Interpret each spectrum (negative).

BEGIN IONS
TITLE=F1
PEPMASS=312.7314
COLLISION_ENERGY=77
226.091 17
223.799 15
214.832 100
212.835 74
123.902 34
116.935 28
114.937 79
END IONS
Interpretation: Reads as inorganic or metal-containing ion. Estimated probability 0.80. Observed at 13.7 min.

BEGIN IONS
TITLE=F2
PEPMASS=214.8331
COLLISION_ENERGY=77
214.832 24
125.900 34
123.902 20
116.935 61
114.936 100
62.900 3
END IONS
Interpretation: Reads as inorganic or metal-containing ion. Estimated probability 0.80. Observed at 13.7 min.

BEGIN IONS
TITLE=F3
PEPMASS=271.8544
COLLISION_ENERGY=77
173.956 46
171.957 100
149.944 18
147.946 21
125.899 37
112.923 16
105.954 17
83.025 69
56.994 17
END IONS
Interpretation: Reads as inorganic or metal-containing ion. Estimated probability 0.80. Observed at 13.8 min.

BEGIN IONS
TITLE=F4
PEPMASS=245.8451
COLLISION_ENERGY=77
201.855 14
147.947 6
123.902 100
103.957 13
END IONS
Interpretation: Reads as inorganic or metal-containing ion. Estimated probability 0.80. Observed at 13.9 min.

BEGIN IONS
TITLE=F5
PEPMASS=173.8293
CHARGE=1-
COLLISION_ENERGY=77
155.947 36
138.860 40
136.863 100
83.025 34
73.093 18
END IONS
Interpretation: Reads as inorganic or metal-containing ion. Estimated probability 0.80. Observed at 13.9 min.

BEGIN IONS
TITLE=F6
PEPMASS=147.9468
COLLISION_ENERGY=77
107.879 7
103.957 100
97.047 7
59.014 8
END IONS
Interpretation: Reads as inorganic or metal-containing ion. Estimated probability 0.65. Observed at 14.0 min.

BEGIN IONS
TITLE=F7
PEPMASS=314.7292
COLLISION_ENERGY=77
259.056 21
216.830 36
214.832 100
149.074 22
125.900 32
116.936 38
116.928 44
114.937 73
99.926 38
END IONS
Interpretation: Reads as inorganic or metal-containing ion. Estimated probability 0.80. Observed at 14.0 min.

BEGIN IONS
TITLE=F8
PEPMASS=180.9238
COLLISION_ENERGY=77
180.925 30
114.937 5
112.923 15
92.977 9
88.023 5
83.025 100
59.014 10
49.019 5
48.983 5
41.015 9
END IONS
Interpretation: No formula scored well. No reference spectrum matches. Observed at 14.0 min.

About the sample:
Instrument: Thermo Orbitrap Exploris 240
Run type: blank
Sample: material: Bacterial cells
Study: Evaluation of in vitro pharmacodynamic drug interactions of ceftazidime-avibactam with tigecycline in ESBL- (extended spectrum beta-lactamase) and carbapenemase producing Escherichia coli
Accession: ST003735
